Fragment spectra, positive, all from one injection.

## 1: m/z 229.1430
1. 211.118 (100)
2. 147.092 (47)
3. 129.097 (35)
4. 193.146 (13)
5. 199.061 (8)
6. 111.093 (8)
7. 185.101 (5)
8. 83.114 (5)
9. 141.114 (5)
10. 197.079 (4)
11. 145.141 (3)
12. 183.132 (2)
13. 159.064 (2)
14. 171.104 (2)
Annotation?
Tentative composition C12H21O4+. A better scan would help confirm this. Much of the strong signal is not assigned to this ion. Retention 8.4 min.

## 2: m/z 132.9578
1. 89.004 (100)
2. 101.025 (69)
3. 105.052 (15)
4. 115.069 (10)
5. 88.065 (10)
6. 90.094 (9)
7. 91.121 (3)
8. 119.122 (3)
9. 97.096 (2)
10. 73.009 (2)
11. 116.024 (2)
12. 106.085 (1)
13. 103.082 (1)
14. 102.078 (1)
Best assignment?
Reads as inorganic or metal-containing ion. A better scan would help confirm this. Estimated probability 0.70. Retention 8.4 min.

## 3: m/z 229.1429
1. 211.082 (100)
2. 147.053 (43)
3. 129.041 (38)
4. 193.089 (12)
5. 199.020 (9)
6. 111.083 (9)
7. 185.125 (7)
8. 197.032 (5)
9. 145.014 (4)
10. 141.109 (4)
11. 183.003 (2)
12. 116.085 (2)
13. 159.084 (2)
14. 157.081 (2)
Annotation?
The ion is C12H21O4+. A better scan would help confirm this. Much of the strong signal is not assigned to this ion. Retention 8.5 min.

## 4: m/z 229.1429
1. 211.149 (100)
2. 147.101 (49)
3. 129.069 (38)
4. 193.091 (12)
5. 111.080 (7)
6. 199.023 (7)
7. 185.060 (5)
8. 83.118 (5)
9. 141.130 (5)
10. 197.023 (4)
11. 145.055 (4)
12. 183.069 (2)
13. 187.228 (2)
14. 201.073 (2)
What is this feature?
Tentative composition C12H21O4+. A better scan would help confirm this. Much of the strong signal is not assigned to this ion. Retention 8.4 min.

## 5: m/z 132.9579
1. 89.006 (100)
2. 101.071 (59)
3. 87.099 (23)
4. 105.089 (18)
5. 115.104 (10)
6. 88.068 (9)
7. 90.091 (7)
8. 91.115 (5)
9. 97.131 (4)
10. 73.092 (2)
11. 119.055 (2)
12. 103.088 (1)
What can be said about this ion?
Reads as inorganic or metal-containing ion. A better scan would help confirm this. Estimated probability 0.64. Retention 8.4 min.

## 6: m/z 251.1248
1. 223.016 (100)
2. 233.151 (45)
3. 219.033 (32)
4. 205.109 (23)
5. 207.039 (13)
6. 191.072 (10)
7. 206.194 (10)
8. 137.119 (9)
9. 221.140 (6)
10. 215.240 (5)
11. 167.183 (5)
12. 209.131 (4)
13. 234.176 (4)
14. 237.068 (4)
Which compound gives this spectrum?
Tentative composition C12H20NaO4+. This ion alone may not settle the call. Much of the strong signal is not assigned to this ion. Retention 8.4 min.

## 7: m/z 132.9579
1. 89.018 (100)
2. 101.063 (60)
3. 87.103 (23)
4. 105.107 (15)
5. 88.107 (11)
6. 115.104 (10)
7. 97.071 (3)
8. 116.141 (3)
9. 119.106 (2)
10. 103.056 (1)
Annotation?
Reads as inorganic or metal-containing ion. A better scan would help confirm this. Estimated probability 0.59. Retention 8.4 min.

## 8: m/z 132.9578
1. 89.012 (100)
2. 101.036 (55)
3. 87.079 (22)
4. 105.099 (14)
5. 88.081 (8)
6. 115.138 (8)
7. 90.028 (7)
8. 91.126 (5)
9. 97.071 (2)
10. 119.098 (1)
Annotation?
Reads as inorganic or metal-containing ion. A better scan would help confirm this. Estimated probability 0.68. Retention 8.5 min.

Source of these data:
Organism: Homo sapiens
MS platform: LTQ Orbitrap Velos (Thermo Scientific)
Study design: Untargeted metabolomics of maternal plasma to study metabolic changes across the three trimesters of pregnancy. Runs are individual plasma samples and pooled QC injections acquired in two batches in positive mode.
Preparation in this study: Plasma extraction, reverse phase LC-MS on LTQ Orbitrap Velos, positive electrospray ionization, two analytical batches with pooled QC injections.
Sample: material: maternal plasma
Study: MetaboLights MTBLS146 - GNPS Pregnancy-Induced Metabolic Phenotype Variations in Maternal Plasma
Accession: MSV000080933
